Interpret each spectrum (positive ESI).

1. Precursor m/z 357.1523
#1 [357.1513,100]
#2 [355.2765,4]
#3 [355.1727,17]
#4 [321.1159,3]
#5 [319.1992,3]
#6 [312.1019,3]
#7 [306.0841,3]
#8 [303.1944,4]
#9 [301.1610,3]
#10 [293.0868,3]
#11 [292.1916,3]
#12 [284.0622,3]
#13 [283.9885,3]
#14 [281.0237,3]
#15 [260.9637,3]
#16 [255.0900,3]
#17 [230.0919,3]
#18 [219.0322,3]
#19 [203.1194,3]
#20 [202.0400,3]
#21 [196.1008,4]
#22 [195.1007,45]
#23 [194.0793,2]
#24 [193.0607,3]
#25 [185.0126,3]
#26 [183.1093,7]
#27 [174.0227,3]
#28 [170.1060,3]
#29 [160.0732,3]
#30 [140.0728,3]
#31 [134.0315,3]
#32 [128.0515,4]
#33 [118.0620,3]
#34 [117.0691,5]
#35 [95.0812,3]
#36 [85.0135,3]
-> Best ion formula, uncertain: C15H26NaO8+. A better scan would help confirm this. Estimated probability 0.80. tR 3.9 min.
Annotated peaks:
  357.1513 C15H26NaO8+ precursor
  301.1610 C13H26NaO6+ (loss of C2O2)
  117.0691 C9H9+

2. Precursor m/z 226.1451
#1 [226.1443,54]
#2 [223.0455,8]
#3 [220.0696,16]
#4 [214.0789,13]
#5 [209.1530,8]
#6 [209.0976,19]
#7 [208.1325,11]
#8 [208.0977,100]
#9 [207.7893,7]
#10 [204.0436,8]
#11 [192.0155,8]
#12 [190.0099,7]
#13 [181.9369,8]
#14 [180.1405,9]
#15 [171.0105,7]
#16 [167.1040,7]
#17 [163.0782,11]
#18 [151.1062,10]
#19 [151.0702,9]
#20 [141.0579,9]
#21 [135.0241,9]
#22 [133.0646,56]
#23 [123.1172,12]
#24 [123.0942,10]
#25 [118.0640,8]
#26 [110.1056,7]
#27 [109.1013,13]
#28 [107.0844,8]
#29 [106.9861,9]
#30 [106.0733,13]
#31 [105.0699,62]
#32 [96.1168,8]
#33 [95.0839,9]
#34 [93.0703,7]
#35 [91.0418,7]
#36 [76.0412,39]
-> Best ion formula, uncertain: C12H20NO3+. tR 4.0 min.

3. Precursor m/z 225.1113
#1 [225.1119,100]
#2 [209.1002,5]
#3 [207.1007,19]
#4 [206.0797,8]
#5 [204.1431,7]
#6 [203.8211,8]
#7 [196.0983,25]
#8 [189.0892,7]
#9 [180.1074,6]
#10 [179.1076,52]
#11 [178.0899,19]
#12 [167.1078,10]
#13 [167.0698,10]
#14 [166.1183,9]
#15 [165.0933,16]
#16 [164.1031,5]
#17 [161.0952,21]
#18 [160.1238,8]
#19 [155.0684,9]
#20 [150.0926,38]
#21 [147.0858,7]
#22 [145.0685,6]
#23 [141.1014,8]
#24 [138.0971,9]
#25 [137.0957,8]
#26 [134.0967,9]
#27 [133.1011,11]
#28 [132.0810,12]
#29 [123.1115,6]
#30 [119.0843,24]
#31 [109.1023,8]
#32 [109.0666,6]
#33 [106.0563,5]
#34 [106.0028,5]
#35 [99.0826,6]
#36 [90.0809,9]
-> Best ion formula, uncertain: C12H17O4+. tR 3.9 min.

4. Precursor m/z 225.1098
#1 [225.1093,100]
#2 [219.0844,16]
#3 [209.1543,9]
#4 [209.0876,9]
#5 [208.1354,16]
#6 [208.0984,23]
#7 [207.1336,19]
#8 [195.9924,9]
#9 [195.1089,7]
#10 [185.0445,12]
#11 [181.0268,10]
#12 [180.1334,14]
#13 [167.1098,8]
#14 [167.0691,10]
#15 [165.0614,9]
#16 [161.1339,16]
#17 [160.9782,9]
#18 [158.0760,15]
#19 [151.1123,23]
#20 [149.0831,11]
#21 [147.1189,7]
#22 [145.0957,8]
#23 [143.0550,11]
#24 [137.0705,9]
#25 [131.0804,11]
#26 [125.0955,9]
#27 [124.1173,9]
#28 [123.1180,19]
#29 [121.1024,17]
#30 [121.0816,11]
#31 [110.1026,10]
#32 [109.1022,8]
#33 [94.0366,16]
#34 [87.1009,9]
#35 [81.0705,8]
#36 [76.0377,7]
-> By mass alone: 131.0804 C5H11N2O2+, 123.1180 C9H15+, 109.1022 C8H13+, 81.0705 C6H9+. Formula: undetermined. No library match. tR 4.0 min.

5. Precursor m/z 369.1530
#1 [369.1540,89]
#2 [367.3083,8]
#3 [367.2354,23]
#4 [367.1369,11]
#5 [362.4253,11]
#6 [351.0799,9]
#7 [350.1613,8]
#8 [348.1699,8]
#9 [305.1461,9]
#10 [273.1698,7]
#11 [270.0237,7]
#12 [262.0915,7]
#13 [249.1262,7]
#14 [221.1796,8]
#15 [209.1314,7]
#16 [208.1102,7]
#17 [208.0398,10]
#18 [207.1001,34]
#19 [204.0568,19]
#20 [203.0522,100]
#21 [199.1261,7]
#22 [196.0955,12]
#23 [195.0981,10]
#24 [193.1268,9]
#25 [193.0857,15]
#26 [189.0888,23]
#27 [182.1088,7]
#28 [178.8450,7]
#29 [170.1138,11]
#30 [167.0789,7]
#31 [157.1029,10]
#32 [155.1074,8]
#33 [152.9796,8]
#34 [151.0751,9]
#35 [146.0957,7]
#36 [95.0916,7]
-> Best ion formula, uncertain: C16H26NaO8+. Estimated probability 0.54. tR 4.0 min.
Annotated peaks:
  369.1540 C16H26NaO8+ precursor
  273.1698 C14H25O5+ (loss of C2HNaO3)
  207.1001 C10H16NaO3+ (loss of C6H10O5)
  203.0522 C6H12NaO6+ (loss of C10H14O2)
  195.0981 C9H16NaO3+ (loss of C7H10O5)
  193.0857 C11H13O3+ (loss of C5H13NaO5)
  189.0888 C10H14NaO2+ (loss of C6H12O6)
  155.1074 C9H15O2+
  152.9796 C4H2NaO5+
  151.0751 C9H11O2+

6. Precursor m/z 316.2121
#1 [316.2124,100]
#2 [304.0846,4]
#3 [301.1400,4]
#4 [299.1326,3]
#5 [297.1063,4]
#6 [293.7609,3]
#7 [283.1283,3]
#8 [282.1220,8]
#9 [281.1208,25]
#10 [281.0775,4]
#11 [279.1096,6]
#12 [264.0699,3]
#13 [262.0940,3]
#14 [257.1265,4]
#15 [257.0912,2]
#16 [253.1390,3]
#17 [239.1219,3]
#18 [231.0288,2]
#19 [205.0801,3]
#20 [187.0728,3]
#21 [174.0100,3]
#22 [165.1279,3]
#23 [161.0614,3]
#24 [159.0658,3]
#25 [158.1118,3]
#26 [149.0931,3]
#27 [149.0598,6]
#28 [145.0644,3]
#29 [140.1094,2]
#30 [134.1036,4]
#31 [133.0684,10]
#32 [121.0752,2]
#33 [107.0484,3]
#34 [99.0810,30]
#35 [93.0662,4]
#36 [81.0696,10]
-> Best ion formula, uncertain: C16H30NO5+. tR 4.0 min.

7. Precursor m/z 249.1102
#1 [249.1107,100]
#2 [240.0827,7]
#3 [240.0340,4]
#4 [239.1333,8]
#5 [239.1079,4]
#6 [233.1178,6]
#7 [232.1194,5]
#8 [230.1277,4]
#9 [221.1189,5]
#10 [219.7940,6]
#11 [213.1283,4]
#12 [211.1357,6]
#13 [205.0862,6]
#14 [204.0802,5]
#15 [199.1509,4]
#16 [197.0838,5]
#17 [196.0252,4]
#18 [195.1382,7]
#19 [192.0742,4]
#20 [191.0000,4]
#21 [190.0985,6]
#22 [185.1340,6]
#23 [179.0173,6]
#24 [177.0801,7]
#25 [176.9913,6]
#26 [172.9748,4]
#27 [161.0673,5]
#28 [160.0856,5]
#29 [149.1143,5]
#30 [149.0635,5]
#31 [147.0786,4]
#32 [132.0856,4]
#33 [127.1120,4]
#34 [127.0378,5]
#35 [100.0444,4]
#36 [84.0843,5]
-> The ion is C12H18NaO4+. This ion alone may not settle the call. tR 3.9 min.

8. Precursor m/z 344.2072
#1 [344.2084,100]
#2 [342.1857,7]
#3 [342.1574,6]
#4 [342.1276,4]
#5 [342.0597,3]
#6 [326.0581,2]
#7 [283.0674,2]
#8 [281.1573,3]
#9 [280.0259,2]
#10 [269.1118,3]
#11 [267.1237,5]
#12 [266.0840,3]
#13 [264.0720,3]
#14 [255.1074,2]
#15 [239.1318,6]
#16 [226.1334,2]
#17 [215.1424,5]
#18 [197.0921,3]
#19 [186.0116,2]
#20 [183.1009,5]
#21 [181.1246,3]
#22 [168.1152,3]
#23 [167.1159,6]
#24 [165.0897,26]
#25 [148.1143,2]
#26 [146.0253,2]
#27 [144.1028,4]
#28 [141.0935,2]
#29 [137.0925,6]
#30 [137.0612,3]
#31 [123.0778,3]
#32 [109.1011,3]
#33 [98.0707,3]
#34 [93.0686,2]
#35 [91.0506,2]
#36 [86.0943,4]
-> Best ion formula, uncertain: C17H30NO6+. A better scan would help confirm this. tR 4.0 min.

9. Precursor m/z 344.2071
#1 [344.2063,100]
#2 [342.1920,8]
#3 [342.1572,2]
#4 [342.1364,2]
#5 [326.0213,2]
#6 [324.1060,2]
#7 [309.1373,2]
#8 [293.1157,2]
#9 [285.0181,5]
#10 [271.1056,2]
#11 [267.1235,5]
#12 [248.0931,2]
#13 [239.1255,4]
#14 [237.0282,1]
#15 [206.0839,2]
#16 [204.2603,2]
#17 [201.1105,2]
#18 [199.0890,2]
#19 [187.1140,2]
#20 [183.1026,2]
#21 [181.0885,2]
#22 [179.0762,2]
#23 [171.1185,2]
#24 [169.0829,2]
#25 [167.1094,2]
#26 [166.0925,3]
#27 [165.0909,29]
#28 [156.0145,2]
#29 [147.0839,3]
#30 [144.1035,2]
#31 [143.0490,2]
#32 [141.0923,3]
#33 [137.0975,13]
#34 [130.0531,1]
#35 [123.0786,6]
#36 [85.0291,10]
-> Best ion formula, uncertain: C17H30NO6+. Estimated probability 0.85. tR 4.0 min.
Annotated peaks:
  344.2063 C17H30NO6+ precursor
  267.1235 C14H19O5+ (loss of C3H11NO)
  201.1105 C10H17O4+ (loss of C7H13NO2)
  183.1026 C10H15O3+ (loss of C7H15NO3)
  165.0909 C10H13O2+ (loss of C7H17NO4)
  143.0490 C10H7O+
  141.0923 C8H13O2+
  137.0975 C9H13O+
  85.0291 C4H5O2+

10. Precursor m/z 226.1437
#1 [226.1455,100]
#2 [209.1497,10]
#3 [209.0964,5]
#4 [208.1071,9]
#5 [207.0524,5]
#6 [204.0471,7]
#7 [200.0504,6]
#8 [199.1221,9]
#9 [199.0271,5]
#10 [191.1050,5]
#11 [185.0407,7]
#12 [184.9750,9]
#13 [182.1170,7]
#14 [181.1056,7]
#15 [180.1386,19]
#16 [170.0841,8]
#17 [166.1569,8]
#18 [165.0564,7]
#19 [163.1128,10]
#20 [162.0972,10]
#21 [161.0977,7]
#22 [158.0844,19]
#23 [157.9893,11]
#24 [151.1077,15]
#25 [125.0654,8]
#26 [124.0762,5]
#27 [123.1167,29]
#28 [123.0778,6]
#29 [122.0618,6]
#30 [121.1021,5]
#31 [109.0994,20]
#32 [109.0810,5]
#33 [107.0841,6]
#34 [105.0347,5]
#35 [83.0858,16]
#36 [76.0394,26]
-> The ion is C12H20NO3+. tR 4.0 min.

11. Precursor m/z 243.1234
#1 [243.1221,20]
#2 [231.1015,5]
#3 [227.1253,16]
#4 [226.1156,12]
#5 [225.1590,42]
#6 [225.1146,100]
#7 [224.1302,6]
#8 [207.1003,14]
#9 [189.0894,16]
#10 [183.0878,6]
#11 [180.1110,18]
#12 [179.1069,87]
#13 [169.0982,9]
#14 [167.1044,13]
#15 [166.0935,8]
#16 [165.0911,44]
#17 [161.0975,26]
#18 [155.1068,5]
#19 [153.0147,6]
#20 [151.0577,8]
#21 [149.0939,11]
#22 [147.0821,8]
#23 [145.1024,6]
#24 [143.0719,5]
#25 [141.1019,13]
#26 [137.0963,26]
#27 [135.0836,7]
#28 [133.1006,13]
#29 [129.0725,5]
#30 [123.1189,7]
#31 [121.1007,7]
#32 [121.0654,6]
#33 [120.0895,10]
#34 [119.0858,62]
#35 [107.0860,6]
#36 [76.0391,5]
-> Best ion formula, uncertain: C12H19O5+. A better scan would help confirm this. Estimated probability 0.89. tR 3.9 min.
Annotated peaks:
  243.1221 C12H19O5+ precursor
  207.1003 C12H15O3+ (loss of 2 H2O)
  189.0894 C12H13O2+ (loss of 3 H2O)
  179.1069 C11H15O2+ (loss of CH2O2 + H2O)
  165.0911 C10H13O2+ (loss of C2H6O3)
  161.0975 C11H13O+ (loss of CH6O4)
  155.1068 C9H15O2+ (loss of C3H4O3)
  145.1024 C11H13+ (loss of CH6O5)
  137.0963 C9H13O+ (loss of C3H6O4)
  133.1006 C10H13+ (loss of C2H6O5)
  121.1007 C9H13+ (loss of C3H6O5)
  121.0654 C8H9O+ (loss of C4H10O4)
  119.0858 C9H11+ (loss of C3H8O5)
  107.0860 C8H11+ (loss of C4H8O5)

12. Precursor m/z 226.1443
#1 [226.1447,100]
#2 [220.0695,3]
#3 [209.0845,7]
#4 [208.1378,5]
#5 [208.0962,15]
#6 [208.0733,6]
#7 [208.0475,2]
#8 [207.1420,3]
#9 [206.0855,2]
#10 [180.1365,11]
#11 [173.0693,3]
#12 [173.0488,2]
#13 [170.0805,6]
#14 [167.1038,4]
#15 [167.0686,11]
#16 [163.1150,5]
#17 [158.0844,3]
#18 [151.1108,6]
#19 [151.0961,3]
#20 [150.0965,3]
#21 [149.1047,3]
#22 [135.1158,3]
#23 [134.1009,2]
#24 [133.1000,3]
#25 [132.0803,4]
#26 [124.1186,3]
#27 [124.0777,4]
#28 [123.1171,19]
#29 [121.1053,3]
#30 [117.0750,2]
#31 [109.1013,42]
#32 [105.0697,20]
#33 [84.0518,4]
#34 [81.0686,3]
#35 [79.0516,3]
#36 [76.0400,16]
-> Ion C12H20NO3+, likely [M+H]+ of C12H19NO3; structure open. Class: Carboxylic acids and derivatives. Estimated probability 0.73. tR 4.0 min.
Annotated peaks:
  226.1447 C12H20NO3+ precursor
  170.0805 C8H12NO3+ (loss of C4H8)
  151.1108 C10H15O+ (loss of C2H5NO2)
  135.1158 C10H15+ (loss of C2H5NO3)
  133.1000 C10H13+ (loss of C2H7NO3)
  132.0803 C9H10N+ (loss of C3H10O3)
  123.1171 C9H15+ (loss of C3H5NO3)
  109.1013 C8H13+ (loss of C4H7NO3)
  105.0697 C8H9+ (loss of C4H11NO3)
  81.0686 C6H9+ (loss of C6H11NO3)
  76.0400 C2H6NO2+ (loss of C10H14O)

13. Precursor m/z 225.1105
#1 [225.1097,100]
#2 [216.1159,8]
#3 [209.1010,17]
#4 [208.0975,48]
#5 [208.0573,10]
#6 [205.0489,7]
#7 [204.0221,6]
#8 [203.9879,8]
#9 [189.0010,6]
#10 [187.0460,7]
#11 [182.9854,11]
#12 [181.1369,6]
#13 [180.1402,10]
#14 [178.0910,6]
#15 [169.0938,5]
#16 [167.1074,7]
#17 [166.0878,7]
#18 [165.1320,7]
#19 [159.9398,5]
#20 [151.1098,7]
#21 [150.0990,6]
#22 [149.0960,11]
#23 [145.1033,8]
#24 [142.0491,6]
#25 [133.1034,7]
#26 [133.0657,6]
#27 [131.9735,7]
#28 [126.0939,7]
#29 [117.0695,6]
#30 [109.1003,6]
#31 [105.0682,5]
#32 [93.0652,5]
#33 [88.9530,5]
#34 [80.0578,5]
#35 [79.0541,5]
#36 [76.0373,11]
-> Mass differences fit C2H2O3 to 151.1098. By mass alone: 79.0541 C6H7+. Formula: undetermined. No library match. tR 4.0 min.

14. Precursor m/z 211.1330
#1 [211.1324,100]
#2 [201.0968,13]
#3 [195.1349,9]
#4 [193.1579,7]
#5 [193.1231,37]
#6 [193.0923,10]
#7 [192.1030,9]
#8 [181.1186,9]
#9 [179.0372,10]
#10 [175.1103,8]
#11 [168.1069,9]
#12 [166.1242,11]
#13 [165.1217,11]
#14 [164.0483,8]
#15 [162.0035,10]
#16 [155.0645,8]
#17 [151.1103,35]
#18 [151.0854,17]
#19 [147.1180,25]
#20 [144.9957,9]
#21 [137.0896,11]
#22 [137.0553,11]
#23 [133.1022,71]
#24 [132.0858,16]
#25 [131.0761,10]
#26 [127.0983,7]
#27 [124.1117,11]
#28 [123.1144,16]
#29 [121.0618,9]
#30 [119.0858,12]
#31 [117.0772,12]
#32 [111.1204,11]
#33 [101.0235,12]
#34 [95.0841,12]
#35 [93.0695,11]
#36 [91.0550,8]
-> The ion is C12H19O3+. tR 3.9 min.

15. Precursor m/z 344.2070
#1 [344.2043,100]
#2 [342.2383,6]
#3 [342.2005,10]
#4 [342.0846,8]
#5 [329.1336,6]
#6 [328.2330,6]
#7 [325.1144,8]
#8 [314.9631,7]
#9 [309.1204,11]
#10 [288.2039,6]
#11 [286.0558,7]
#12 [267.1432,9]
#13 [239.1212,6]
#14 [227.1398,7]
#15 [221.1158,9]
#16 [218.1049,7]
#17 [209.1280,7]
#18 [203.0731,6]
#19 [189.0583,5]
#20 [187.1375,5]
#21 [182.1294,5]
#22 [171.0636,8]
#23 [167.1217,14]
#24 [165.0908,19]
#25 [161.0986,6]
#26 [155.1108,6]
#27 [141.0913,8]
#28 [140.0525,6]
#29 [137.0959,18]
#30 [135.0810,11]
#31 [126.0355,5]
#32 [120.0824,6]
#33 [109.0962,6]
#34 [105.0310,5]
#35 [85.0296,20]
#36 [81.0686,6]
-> Best ion formula, uncertain: C17H30NO6+. A better scan would help confirm this. tR 4.0 min.

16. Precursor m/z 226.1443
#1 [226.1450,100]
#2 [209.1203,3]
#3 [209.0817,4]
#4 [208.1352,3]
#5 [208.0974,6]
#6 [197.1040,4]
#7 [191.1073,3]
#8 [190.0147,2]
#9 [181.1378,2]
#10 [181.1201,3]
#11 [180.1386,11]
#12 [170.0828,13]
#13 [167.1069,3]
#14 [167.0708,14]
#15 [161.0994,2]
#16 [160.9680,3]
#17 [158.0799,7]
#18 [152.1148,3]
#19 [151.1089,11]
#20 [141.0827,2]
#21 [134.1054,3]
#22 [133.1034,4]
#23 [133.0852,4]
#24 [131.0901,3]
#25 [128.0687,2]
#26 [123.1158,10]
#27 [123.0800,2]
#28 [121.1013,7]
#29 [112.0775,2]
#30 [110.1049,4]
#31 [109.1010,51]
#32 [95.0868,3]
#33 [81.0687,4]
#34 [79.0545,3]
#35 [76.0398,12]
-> Ion C12H20NO3+, likely [M+H]+ of C12H19NO3; structure open. Estimated probability 0.80. tR 3.9 min.
Annotated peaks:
  226.1450 C12H20NO3+ precursor
  191.1073 C12H15O2+ (loss of H2O + NH3)
  180.1386 C11H18NO+ (loss of CH2O2)
  167.1069 C10H15O2+ (loss of C2H5NO)
  167.0708 C9H11O3+ (loss of C3H9N)
  158.0799 C7H12NO3+ (loss of C5H8)
  123.1158 C9H15+ (loss of C3H5NO3)
  123.0800 C8H11O+ (loss of C4H9NO2)
  121.1013 C9H13+ (loss of C3H7NO3)
  109.1010 C8H13+ (loss of C4H7NO3)
  95.0868 C7H11+ (loss of C5H9NO3)
  81.0687 C6H9+ (loss of C6H11NO3)
  79.0545 C6H7+ (loss of C6H13NO3)
  76.0398 C2H6NO2+ (loss of C10H14O)

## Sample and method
Organism: Mus musculus
Instrument: Bruker impact HD (Q-TOF)
Preparation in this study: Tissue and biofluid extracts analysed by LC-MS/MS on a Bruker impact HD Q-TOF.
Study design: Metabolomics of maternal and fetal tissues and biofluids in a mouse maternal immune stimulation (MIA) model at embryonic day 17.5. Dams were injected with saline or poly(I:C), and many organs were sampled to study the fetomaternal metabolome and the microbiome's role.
This injection: material: urine; time: embryonic day 17.5; treatment: poly(I:C) (maternal immune stimulation)
Project: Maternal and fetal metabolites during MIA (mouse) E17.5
